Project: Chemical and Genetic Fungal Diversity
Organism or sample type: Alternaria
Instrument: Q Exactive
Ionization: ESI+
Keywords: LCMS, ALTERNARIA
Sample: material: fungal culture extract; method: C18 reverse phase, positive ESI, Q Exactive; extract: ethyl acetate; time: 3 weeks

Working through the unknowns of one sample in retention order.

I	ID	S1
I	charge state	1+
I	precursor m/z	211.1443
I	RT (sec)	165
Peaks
57.0702   100 (C4H9+)
70.0653   93 (C4H8N+)
81.0699   12 (C6H9+)
85.0648   16 (C5H9O+)
86.0965   28 (C5H12N+)
140.0377   34
149.0677   14
150.0819   12
150.0953   56
158.0736   13
165.0596   25
170.0864   43
183.1554   14
194.0884   18
Assignment: Likely formula C11H18N2O2 ([M+H]+, ion C11H19N2O2+). This scan alone may not settle the call.
Chance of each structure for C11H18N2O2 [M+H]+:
Cyclo(proline-leucine), CC(C)CC1NC(=O)C2CCCN2C1=O, p=44%
CC(C)CC1C(=O)NC2CCCN2C1=O, p=8%
none of these, p=48%

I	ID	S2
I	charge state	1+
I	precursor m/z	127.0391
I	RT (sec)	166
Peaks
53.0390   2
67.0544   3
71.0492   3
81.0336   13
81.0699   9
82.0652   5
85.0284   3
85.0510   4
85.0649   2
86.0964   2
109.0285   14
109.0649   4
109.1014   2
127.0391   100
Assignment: Neutral losses: H2O to 109.0285, C2H2O to 85.0284, CH2O2 to 81.0336, C2H2O3 to 53.0390. Fragments with one fitting formula: 109.0285 C6H5O2+, 85.0284 C4H5O2+, 81.0336 C5H5O+, 71.0492 C4H7O+, 67.0544 C5H7+, 53.0390 C4H5+.

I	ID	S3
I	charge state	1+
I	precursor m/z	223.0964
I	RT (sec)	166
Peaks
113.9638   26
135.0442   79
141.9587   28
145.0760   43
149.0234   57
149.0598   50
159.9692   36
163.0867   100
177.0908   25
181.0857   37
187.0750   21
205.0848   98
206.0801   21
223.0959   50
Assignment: Likely formula C12H14O4 ([M+H]+, ion C12H15O4+).

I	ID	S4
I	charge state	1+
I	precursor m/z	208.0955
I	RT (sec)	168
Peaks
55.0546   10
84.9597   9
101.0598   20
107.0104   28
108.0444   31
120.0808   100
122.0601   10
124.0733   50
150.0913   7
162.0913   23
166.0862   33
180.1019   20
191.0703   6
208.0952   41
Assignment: Neutral losses: CH2O2 to 162.0913. Fragments with one fitting formula: 150.0913 C9H12NO+, 122.0601 C7H8NO+, 120.0808 C8H10N+, 108.0444 C6H6NO+, 101.0598 C5H9O2+, 55.0546 C4H7+. Commonly read as 120.0808 (phenylalanine immonium), though other structures fit.

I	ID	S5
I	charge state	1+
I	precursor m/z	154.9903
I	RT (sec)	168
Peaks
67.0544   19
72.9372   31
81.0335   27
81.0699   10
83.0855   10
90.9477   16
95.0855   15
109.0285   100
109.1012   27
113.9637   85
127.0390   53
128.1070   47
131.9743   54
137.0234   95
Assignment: Likely iron adduct ion: FeC4H7N2O+.

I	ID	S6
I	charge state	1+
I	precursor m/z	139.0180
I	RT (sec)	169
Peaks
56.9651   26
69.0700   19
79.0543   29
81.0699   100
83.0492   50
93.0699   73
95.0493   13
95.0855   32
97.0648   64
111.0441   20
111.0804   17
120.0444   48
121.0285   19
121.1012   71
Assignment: No annotation.

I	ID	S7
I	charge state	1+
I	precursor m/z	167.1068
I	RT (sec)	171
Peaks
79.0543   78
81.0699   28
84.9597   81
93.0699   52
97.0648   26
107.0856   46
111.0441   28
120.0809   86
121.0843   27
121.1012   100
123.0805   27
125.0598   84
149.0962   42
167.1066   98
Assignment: Neutral losses: H2O to 149.0962, C3H6 to 125.0598, CH2O2 to 121.1012, C2H4O2 to 107.0856. Fragments with one fitting formula: 149.0962 C10H13O+, 125.0598 C7H9O2+, 123.0805 C8H11O+, 121.1012 C9H13+, 120.0809 C8H10N+, 111.0441 C6H7O2+, 107.0856 C8H11+, 97.0648 C6H9O+, 93.0699 C7H9+, 81.0699 C6H9+, 79.0543 C6H7+. Commonly read as 120.0809 (phenylalanine immonium), though other structures fit.

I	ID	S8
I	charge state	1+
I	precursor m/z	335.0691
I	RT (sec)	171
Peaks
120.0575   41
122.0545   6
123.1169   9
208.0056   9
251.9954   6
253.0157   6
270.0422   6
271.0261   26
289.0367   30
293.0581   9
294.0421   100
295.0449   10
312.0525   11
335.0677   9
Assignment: Likely iron adduct ion: FeC14H19N2O4+.

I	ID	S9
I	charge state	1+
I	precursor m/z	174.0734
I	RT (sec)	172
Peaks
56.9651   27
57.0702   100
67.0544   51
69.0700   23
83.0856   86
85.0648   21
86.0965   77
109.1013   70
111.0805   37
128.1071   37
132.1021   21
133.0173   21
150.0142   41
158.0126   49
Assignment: Unassigned.

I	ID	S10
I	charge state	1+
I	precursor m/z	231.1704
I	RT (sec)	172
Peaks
57.0702   55 (C4H9+)
58.0654   77 (C3H8N+)
80.0262   31 (C5H4O+•)
81.0699   41 (C6H9+)
83.0855   26 (C6H11+)
93.0699   21 (C7H9+)
102.0550   35 (C4H8NO2+)
107.0856   21 (C8H11+)
120.0575   100 (C8H8O+•)
122.0545   58
123.1169   96 (C9H15+)
135.0805   41 (C9H11O+ (C2H12N2O2 lost))
167.1068   53 (C10H15O2+ (CH8N2O lost))
195.1022   20
Assignment: Likely formula C11H19NO3 ([M+NH4]+, ion C11H23N2O3+).

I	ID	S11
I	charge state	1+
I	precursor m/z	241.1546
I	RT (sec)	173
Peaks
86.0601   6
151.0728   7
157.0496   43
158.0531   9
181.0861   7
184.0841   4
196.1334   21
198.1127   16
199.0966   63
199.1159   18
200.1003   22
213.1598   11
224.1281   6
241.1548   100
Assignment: Composition C12H21N2O3+; not identified further. This scan alone may not settle the call.

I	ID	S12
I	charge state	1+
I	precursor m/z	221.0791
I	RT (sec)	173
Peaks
69.0336   4 (C4H5O+)
111.0441   9 (C6H7O2+)
119.0494   3 (C8H7O+)
147.0805   4 (C10H11O+ (H3NaO3 lost))
151.0728   15 (C7H12NaO2+ (C3H2O2 lost))
153.0908   9 (C9H13O2+ (CHNaO2 lost))
163.0753   3 (C10H11O2+ (H3NaO2 lost))
165.0891   6 (C8H14NaO2+ (C2O2 lost))
174.0897   3
175.0753   9
181.0859   5 (C10H13O3+ (HNaO lost))
193.0861   4
203.0696   6
221.0790   100 (precursor)
Assignment: Ion formula probably C10H14NaO4+. This scan alone may not settle the call.

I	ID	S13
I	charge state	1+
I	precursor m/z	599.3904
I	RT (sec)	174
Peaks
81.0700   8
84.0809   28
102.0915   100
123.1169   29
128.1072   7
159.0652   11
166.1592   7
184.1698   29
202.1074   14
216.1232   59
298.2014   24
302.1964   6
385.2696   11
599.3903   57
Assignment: Ranked ion formulas (unconfirmed): C31H55N2O9+ (score 0.75, explains 95%). Under C31H55N2O9+: peaks explained: 385.2696 C20H37N2O5+, 302.1964 C15H28NO5+, 298.2014 C16H28NO4+, 216.1232 C10H18NO4+, 202.1074 C9H16NO4+, 184.1698 C11H22NO+, 166.1592 C11H20N+, 159.0652 C7H11O4+, 128.1072 C7H14NO+, 123.1169 C9H15+, 102.0915 C5H12NO+, 84.0809 C5H10N+, 81.0700 C6H9+.

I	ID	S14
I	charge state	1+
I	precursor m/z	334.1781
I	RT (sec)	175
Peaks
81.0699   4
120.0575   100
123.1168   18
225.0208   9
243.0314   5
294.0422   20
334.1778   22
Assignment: Fragments with one fitting formula: 123.1168 C9H15+. Ranked ion formulas (unconfirmed): C15H29NO5P+ (score 0.20, explains 49%).

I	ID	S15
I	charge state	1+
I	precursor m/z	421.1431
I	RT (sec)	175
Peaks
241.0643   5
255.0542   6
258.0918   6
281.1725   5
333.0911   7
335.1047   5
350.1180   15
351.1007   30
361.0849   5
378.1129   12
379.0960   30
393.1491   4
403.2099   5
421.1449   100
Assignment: Neutral losses: CO to 393.1491, C3H6 to 379.0960. Ranked ion formulas (unconfirmed): C20H25N2O6S+ (score 0.77, explains 69%). The first would be C20H24N2O6S as [M+H]+. Under C20H25N2O6S+: fragment formulas: 393.1491 C19H25N2O5S+, 379.0960 C17H19N2O6S+, 361.0849 C17H17N2O5S+, 351.1007 C16H19N2O5S+, 333.0911 C16H17N2O4S+, 258.0918 C18H12NO+.

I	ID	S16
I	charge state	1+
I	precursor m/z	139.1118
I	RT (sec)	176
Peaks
56.9651   13
69.0700   19 (C5H9+ (C4H6O lost))
79.0543   24 (C6H7+ (C3H8O lost))
81.0700   47 (C6H9+ (C3H6O lost))
83.0492   32 (C5H7O+ (C4H8 lost))
93.0700   56 (C7H9+ (C2H6O lost))
95.0128   34
95.0492   19 (C6H7O+ (C3H8 lost))
95.0856   24 (C7H11+ (C2H4O lost))
97.0649   58 (C6H9O+ (C3H6 lost))
111.0442   19
121.0285   92
121.1012   38 (C9H13+ (H2O lost))
139.1119   100 (precursor)
Assignment: Likely formula C9H14O ([M+H]+, ion C9H15O+).

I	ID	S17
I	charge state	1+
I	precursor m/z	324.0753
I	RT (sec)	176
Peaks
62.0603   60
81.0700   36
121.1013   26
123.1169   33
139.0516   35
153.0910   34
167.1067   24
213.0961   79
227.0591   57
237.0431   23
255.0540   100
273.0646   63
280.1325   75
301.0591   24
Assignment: Fragments with one fitting formula: 123.1169 C9H15+, 121.1013 C9H13+, 81.0700 C6H9+, 62.0603 C2H8NO+.

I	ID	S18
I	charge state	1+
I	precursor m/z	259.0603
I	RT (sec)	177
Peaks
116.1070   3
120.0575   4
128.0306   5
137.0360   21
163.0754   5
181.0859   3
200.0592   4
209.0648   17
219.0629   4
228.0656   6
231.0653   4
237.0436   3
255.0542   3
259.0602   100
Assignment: Composition C14H11O5+; not identified further. This scan alone may not settle the call.

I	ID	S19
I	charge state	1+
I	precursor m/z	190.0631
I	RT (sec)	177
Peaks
57.0702   5 (C4H9+)
84.0808   3 (C5H10N+)
86.0964   2 (C5H12N+)
98.0237   7 (C4H4NO2+ (C4H9Cl lost))
112.0757   2 (C6H10NO+ (C2H3ClO lost))
116.9738   7 (C4H2ClO2+ (C4H11N lost))
130.9895   7 (C5H4ClO2+ (C3H9N lost))
131.0857   2
134.0004   23 (C4H5ClNO2+ (C4H8 lost))
145.0414   2 (C7H10ClO+ (CH3NO lost))
145.1013   2
154.0863   2 (C8H12NO2+ (HCl lost))
173.0365   3 (C8H10ClO2+ (NH3 lost))
190.0631   100 (precursor)
Assignment: Likely formula C8H12ClNO2 ([M+H]+, ion C8H13ClNO2+).

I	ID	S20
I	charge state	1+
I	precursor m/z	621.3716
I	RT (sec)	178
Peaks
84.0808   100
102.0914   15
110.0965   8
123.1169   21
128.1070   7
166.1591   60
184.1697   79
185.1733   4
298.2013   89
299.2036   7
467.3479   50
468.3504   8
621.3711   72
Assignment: Fragments with one fitting formula: 166.1591 C11H20N+, 128.1070 C7H14NO+, 123.1169 C9H15+, 110.0965 C7H12N+, 102.0914 C5H12NO+, 84.0808 C5H10N+. Commonly read as 84.0808 (lysine or pipecolate immonium), though other structures fit.

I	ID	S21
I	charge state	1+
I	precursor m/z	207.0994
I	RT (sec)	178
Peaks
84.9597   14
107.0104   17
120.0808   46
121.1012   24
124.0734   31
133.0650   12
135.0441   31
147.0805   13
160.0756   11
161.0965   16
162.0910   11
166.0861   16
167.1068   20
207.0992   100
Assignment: Fragments with one fitting formula: 167.1068 C10H15O2+, 162.0910 C10H12NO+, 121.1012 C9H13+.

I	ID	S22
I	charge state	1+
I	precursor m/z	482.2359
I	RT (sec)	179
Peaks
84.0808   98 (C5H10N+)
110.0965   8 (C7H12N+)
123.1169   31 (C9H15+)
145.0496   4 (C6H9O4+)
166.1591   57 (C11H20N+)
167.1631   4
298.2013   61 (C16H28NO4+)
299.2045   6
328.2118   100 (C17H30NO5+)
329.2153   11
482.2415   54 (precursor)
Assignment: Likely formula C22H37NO9 ([M+Na]+, ion C22H37NNaO9+). Another ion of the same compound would help confirm this.

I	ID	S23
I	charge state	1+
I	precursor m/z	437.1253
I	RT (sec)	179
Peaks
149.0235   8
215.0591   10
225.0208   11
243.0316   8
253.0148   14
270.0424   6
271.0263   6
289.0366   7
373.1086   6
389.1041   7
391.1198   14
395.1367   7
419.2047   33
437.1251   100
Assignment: Neutral losses: CH2O2 to 391.1198, CH2O2 + H2O to 373.1086.

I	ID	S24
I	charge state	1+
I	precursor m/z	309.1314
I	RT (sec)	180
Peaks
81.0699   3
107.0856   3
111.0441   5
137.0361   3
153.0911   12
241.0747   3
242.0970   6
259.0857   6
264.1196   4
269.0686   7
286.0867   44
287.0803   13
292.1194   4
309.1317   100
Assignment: Ion formula probably C14H22NaO6+. Another ion of the same compound would help confirm this.

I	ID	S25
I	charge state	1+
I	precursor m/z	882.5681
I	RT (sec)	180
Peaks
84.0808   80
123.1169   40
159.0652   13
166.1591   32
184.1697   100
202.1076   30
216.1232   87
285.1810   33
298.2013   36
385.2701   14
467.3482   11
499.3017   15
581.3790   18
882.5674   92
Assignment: Fragments with one fitting formula: 166.1591 C11H20N+, 159.0652 C7H11O4+, 123.1169 C9H15+, 84.0808 C5H10N+. Commonly read as 84.0808 (lysine or pipecolate immonium), though other structures fit.

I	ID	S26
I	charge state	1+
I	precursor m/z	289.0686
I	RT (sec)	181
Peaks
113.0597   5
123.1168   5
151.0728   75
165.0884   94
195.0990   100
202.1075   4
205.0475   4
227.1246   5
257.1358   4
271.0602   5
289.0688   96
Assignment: Ion formula probably C13H14NaO6+. Another ion of the same compound would help confirm this.

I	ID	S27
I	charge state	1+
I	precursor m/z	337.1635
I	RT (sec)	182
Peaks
81.0700   9 (C6H9+)
122.0546   100
123.0442   10 (C7H7O2+)
123.0579   9
123.1169   20 (C9H15+)
161.0962   16 (C11H13O+)
179.1068   17 (C11H15O2+)
255.1381   11 (C17H19O2+ (CH6O4 lost))
273.1486   7 (C17H21O3+ (CH2O2 + H2O lost))
283.1332   12 (C18H19O3+ (3 H2O lost))
301.1436   17 (C18H21O4+ (2 H2O lost))
314.0544   9
319.1542   15 (C18H23O5+ (H2O lost))
337.1613   19 (precursor)
Assignment: Likely formula C18H24O6 ([M+H]+, ion C18H25O6+). This scan alone may not settle the call.

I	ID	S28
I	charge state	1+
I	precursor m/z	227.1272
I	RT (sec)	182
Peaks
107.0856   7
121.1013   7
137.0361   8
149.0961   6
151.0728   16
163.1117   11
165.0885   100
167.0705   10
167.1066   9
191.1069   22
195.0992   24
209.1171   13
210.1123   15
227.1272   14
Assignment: Composition C12H19O4+; not identified further. This scan alone may not settle the call. Much of the strong signal is not assigned to this ion.

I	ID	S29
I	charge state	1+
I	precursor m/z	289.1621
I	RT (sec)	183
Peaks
151.0728   75
165.0885   85
195.0991   100 (C7H11N6O+ (C3H10O3 lost))
227.1250   6 (C8H15N6O2+ (C2H6O2 lost))
257.1358   5 (C9H17N6O3+ (CH4O lost))
Assignment: Tentatively COCN(CO)c1nc(N)nc(N(COC)COC)n1 (C10H20N6O4, [M+H]+). Class: Organooxygen compounds.
Chance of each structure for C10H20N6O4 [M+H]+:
COCN(CO)c1nc(N)nc(N(COC)COC)n1, p=50%
COCNc1nc(NCOC)nc(N(CO)COC)n1, p=13%
none of these, p=37%
